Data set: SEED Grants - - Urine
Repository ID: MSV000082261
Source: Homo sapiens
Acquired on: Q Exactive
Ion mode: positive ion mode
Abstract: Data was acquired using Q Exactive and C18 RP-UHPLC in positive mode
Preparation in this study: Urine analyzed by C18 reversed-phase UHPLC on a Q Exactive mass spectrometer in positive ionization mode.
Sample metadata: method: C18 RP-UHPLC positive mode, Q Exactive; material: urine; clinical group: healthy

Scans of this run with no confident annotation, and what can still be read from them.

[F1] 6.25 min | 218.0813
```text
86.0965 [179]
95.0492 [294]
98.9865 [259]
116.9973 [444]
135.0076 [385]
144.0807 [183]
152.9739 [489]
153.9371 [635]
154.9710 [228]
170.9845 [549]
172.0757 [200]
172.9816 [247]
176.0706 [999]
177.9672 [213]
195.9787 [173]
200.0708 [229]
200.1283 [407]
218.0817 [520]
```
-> Tentative composition C12H12NO3+. This spectrum alone may not be enough to confirm it. Much of the strong signal is not assigned to this ion.

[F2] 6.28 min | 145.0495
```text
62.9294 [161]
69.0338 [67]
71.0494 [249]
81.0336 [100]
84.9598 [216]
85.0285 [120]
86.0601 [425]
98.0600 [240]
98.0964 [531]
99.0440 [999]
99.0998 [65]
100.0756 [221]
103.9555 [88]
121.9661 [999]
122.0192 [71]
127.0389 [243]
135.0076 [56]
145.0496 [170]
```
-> Composition C6H9O4+; not identified further. Much of the strong signal is not assigned to this ion.

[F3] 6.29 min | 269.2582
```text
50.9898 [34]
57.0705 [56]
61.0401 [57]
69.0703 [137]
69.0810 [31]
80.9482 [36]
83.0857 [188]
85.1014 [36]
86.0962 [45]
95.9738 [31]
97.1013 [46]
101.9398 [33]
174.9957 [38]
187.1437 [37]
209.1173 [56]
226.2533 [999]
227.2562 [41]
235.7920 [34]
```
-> C16H33N2O+; most likely C16H32N2O as [M+H]+. No structure assigned. Estimated probability 0.70.
Fragment ions: 226.2533: C15H32N+ (loss of HNCO); 97.1013: C7H13+ (loss of C9H20N2O); 86.0962: C5H12N+ (loss of C11H21NO); 83.0857: C6H11+ (loss of C10H22N2O); 69.0703: C5H9+; 57.0705: C4H9+

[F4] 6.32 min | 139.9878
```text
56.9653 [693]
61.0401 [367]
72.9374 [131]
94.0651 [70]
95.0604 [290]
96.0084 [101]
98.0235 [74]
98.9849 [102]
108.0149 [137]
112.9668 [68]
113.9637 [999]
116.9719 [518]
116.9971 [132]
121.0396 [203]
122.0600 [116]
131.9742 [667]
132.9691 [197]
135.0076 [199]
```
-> Reads as inorganic or metal-containing ion. A better scan would help confirm this. Estimated probability 0.78.

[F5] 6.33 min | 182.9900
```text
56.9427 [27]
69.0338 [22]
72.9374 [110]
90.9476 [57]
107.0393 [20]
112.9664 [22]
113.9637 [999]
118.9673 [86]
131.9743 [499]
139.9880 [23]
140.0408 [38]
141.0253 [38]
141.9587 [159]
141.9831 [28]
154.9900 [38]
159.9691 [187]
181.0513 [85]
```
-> Reads as inorganic or metal-containing ion. Estimated probability 0.80.

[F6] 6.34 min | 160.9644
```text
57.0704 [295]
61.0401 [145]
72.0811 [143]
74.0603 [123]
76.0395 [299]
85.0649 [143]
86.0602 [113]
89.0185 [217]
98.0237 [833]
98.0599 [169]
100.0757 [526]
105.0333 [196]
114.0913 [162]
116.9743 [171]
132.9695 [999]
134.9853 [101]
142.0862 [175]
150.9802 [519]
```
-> Precursor loses CO to 132.9695, CO2 to 116.9743. Formula: undetermined. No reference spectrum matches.

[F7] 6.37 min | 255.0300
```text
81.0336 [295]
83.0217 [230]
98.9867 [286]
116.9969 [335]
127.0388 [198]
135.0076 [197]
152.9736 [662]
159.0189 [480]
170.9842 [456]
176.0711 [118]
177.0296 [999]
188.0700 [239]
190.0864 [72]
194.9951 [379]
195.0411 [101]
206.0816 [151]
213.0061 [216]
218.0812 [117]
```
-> Formula: undetermined. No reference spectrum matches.

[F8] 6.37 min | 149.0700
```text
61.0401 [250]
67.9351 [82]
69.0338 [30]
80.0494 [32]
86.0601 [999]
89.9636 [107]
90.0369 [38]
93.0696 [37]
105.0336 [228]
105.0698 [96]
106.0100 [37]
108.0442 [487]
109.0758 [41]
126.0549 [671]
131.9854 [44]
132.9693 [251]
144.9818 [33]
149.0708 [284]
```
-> Tentative composition C8H9N2O+.

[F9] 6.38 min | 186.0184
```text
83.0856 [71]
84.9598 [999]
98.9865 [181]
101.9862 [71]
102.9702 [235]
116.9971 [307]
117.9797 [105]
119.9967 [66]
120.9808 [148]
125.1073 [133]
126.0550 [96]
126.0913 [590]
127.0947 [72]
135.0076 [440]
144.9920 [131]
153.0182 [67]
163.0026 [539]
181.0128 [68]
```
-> Reads as inorganic or metal-containing ion. A better scan would help confirm this. Estimated probability 0.78.

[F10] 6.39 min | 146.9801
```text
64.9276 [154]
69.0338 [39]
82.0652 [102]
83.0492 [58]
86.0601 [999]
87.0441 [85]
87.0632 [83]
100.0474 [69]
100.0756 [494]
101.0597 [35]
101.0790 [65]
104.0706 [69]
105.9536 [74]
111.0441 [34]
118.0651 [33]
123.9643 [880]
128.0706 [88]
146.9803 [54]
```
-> Formula: undetermined. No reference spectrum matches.

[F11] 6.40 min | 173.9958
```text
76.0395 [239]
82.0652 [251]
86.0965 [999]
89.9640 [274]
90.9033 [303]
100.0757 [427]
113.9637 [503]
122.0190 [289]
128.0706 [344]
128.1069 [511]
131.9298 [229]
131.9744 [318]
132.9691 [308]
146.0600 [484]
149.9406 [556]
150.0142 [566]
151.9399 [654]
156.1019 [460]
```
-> Formula: undetermined. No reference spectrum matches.

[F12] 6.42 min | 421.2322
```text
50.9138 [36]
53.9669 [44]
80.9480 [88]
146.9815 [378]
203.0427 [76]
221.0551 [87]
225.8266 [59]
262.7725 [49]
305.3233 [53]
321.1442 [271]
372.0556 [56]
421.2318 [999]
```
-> [M+Na]+ of C18H39O7P; best candidate, uncertain: Tri(butoxyethyl)phosphate, CCCCOCCOP(=O)(OCCOCCCC)OCCOCCCC. Likely class: Organic phosphoric acids and derivatives. A better scan would help confirm this. Estimated probability 0.64.
Fragment ions: 421.2318: C18H39NaO7P+ (precursor); 321.1442: C12H27NaO6P+ (loss of C6H12O); 221.0551: C6H15NaO5P+; 146.9815: C2H5NaO4P+
Candidates for C18H39O7P [M+Na]+, with the chance of each: Tri(butoxyethyl)phosphate, CCCCOCCOP(=O)(OCCOCCCC)OCCOCCCC (0.67); not listed (0.33)

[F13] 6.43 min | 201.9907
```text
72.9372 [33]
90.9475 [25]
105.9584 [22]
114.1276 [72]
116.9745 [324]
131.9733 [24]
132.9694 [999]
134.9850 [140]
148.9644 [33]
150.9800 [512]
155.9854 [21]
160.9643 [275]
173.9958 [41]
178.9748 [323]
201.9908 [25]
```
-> Reads as inorganic or metal-containing ion. Estimated probability 0.80.

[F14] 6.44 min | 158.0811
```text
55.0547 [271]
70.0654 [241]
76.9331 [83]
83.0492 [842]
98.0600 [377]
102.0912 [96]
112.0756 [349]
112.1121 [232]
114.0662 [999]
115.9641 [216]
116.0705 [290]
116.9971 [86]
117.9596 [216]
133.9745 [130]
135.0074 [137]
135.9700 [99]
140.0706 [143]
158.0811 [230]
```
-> C7H12NO3+; most likely C7H11NO3 as [M+H]+. No structure assigned. Estimated probability 0.88.
Fragment ions: 158.0811: C7H12NO3+ (precursor); 140.0706: C7H10NO2+ (loss of H2O); 112.0756: C6H10NO+ (loss of CH2O2); 102.0912: C5H12NO+ (loss of C2O2); 98.0600: C5H8NO+ (loss of C2H4O2); 83.0492: C5H7O+ (loss of C2H5NO2); 70.0654: C4H8N+ (loss of C3H4O3); 55.0547: C4H7+ (loss of C3H5NO3)

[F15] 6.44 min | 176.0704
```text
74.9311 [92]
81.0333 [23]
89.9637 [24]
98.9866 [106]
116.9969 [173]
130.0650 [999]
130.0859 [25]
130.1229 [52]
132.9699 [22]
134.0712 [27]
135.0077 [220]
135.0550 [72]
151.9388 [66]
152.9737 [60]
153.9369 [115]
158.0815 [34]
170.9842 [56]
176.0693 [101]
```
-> [M+H]+ of C10H9NO2, probably Indole-3-acetic acid, O=C(O)Cc1c[nH]c2ccccc12. Likely class: Indoles and derivatives. Estimated probability 0.77.
Fragment ions: 176.0693: C10H10NO2+ (precursor); 130.0650: C9H8N+ indolylmethyl (quinolinium)
Candidates for C10H9NO2 [M+H]+, with the chance of each: Indole-3-acetic acid, O=C(O)Cc1c[nH]c2ccccc12 (0.77); not listed (0.23)
